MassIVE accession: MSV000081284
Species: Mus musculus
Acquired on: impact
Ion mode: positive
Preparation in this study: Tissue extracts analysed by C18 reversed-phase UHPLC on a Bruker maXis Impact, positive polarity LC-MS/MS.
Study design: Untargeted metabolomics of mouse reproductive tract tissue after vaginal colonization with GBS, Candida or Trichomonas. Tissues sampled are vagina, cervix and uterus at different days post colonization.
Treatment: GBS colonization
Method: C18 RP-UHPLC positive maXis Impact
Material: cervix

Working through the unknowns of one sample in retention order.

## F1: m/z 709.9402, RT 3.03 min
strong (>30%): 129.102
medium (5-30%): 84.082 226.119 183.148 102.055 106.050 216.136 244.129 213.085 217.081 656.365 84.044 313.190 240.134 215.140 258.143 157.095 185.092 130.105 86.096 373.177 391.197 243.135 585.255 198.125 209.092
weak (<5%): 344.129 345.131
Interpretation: Low-mass fragments fit 106.050 C3H8NO3+, 102.055 C4H8NO2+, 86.096 C5H12N+, 84.082 C5H10N+, 84.044 C4H6NO+. Often a marker: 84.082 (lysine or pipecolate immonium); isomers are possible. Formula: undetermined. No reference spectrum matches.

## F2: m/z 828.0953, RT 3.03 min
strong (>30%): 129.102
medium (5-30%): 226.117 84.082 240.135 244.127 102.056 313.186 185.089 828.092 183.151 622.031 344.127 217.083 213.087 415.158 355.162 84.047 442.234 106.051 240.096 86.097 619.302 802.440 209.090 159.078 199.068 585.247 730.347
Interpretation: Low-mass fragments fit 129.102 C6H13N2O+, 106.051 C3H8NO3+. Formula: undetermined. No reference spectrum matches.

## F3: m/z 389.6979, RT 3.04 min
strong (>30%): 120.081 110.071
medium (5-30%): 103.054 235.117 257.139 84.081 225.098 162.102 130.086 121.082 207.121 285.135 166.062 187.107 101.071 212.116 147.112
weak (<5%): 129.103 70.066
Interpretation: Low-mass fragments fit 162.102 C9H12N3+, 147.112 C6H15N2O2+, 120.081 C8H10N+, 110.071 C5H8N3+, 103.054 C8H7+, 101.071 C4H9N2O+, 84.081 C5H10N+. Often a marker: 120.081 (phenylalanine immonium), 110.071 (histidine immonium); isomers are possible. Formula: undetermined. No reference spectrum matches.

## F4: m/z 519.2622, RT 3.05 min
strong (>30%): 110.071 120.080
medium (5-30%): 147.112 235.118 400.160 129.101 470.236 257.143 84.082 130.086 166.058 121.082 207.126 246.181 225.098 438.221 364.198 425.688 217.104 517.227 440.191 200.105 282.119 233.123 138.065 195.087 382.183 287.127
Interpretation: Low-mass fragments fit 130.086 C6H12NO2+. Formula: undetermined. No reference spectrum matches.

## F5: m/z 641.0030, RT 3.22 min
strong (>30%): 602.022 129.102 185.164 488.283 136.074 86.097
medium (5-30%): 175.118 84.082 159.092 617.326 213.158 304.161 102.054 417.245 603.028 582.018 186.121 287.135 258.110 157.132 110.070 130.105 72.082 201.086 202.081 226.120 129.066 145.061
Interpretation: Low-mass fragments fit 159.092 C10H11N2+, 145.061 C5H9N2O3+, 129.066 C5H9N2O2+, 102.054 C4H8NO2+, 86.097 C5H12N+. Often a marker: 159.092 (tryptophan immonium), 86.097 (leucine or isoleucine immonium); isomers are possible. Formula: undetermined. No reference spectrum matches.

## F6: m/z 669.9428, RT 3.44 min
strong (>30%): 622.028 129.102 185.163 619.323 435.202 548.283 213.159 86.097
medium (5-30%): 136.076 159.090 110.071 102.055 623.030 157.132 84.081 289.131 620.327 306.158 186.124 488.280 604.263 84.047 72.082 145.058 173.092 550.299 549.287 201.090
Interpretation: Low-mass fragments fit 173.092 C7H13N2O3+, 136.076 C8H10NO+, 110.071 C5H8N3+, 102.055 C4H8NO2+, 86.097 C5H12N+, 84.081 C5H10N+. Often a marker: 136.076 (tyrosine immonium), 110.071 (histidine immonium), 86.097 (leucine or isoleucine immonium); isomers are possible. Formula: undetermined. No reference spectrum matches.

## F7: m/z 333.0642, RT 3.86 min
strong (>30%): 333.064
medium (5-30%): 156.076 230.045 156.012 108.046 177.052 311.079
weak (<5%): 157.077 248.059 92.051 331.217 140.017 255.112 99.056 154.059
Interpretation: [M+Na]+ of C12H14N4O4S; probably Sulfadimethoxine, COc1cc(NS(=O)(=O)c2ccc(N)cc2)nc(OC)n1 or a near isomer. Confidence 0.75.
Structure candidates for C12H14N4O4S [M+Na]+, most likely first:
  Sulfadimethoxine, COc1cc(NS(=O)(=O)c2ccc(N)cc2)nc(OC)n1 (0.36)
  Sulfadoxine, COc1ncnc(NS(=O)(=O)c2ccc(N)cc2)c1OC (0.04)
  other (0.60)
Assigned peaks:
  m/z 333.064 C12H14N4NaO4S+ precursor
  m/z 248.059 C10H13N2NaO2S+•
  m/z 177.052 C8H10NaO3+
  m/z 156.076 C6H10N3O2+
  m/z 156.012 C6H6NO2S+
  m/z 154.059 C4H9N3NaO2+

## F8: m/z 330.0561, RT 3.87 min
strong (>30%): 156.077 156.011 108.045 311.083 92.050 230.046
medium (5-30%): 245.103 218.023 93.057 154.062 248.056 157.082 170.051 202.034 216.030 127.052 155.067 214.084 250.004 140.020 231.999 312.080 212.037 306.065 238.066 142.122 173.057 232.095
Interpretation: Low-mass fragments fit 156.077 C6H10N3O2+, 108.045 C6H6NO+. Formula: undetermined. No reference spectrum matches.

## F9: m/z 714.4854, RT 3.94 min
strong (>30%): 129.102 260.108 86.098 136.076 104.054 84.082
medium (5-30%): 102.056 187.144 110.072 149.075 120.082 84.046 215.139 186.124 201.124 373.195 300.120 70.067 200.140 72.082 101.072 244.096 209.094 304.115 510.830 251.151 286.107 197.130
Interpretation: Low-mass fragments fit 136.076 C8H10NO+, 129.102 C6H13N2O+. Often a marker: 136.076 (tyrosine immonium); isomers are possible. Formula: undetermined. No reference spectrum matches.

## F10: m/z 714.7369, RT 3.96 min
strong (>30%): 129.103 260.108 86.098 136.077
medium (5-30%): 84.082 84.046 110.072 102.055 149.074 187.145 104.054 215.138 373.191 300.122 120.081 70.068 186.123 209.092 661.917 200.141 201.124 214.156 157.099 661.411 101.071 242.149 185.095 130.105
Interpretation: Low-mass fragments fit 129.103 C6H13N2O+, 120.081 C8H10N+, 102.055 C4H8NO2+, 101.071 C4H9N2O+. Often a marker: 120.081 (phenylalanine immonium); isomers are possible. Formula: undetermined. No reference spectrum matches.

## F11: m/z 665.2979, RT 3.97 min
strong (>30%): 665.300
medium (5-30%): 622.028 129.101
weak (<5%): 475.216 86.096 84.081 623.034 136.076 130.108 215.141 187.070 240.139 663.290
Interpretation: Low-mass fragments fit 136.076 C8H10NO+, 86.096 C5H12N+, 84.081 C5H10N+. Often a marker: 136.076 (tyrosine immonium), 86.096 (leucine or isoleucine immonium), 84.081 (lysine or pipecolate immonium); isomers are possible. Formula: undetermined. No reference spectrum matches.

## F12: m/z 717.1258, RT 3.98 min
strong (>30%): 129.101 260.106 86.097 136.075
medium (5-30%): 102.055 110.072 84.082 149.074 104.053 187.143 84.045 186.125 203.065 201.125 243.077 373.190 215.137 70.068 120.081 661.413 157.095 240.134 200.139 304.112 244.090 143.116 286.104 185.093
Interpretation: Low-mass fragments fit 120.081 C8H10N+, 102.055 C4H8NO2+, 86.097 C5H12N+, 84.045 C4H6NO+. Often a marker: 86.097 (leucine or isoleucine immonium), 84.045 (glutamate or glutamine fragment); isomers are possible. Formula: undetermined. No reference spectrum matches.

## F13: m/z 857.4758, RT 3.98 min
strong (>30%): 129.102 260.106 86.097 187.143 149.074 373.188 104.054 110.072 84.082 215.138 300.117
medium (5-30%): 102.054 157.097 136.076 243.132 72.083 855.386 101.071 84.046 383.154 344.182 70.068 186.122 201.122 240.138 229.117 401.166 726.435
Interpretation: Low-mass fragments fit 157.097 C7H13N2O2+, 136.076 C8H10NO+, 129.102 C6H13N2O+, 101.071 C4H9N2O+, 86.097 C5H12N+. Often a marker: 136.076 (tyrosine immonium), 86.097 (leucine or isoleucine immonium); isomers are possible. Formula: undetermined. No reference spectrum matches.

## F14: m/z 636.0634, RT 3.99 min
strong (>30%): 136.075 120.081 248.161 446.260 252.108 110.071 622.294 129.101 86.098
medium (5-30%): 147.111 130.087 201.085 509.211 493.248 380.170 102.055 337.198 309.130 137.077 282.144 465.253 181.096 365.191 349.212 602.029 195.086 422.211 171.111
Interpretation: Low-mass fragments fit 130.087 C6H12NO2+, 120.081 C8H10N+, 110.071 C5H8N3+, 102.055 C4H8NO2+. Often a marker: 120.081 (phenylalanine immonium), 110.071 (histidine immonium); isomers are possible. Formula: undetermined. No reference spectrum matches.

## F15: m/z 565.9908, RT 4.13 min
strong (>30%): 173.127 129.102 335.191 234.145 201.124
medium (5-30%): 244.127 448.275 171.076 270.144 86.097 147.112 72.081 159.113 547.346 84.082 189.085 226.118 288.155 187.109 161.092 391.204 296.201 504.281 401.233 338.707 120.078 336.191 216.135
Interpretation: Low-mass fragments fit 171.076 C7H11N2O3+, 161.092 C6H13N2O3+, 159.113 C7H15N2O2+, 147.112 C6H15N2O2+, 129.102 C6H13N2O+, 86.097 C5H12N+, 72.081 C4H10N+. Often a marker: 86.097 (leucine or isoleucine immonium); isomers are possible. Formula: undetermined. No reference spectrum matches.

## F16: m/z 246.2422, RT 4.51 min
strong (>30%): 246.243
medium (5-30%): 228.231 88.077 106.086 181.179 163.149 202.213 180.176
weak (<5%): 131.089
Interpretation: Composition C14H32NO2+; not identified further. A better scan would help confirm this.

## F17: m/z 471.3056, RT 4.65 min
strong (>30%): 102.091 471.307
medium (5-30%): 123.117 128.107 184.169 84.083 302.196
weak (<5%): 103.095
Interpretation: Ion C24H43N2O7+, likely [M+H]+ of C24H42N2O7; structure open. Confidence 0.80.
Assigned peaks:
  m/z 471.307 C24H43N2O7+ precursor
  m/z 302.196 C15H28NO5+
  m/z 184.169 C11H22NO+
  m/z 128.107 C7H14NO+
  m/z 123.117 C9H15+
  m/z 102.091 C5H12NO+

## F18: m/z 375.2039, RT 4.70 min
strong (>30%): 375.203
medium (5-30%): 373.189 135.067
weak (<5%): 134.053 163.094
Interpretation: Composition C22H28N2NaO2+; not identified further. This ion alone may not settle the call.

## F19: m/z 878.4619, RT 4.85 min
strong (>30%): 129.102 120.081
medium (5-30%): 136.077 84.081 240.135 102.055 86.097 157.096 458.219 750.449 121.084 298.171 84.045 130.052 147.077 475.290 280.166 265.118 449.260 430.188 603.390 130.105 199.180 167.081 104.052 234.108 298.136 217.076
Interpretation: Low-mass fragments fit 120.081 C8H10N+, 102.055 C4H8NO2+, 86.097 C5H12N+, 84.081 C5H10N+. Often a marker: 120.081 (phenylalanine immonium), 84.081 (lysine or pipecolate immonium); isomers are possible. Formula: undetermined. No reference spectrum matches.
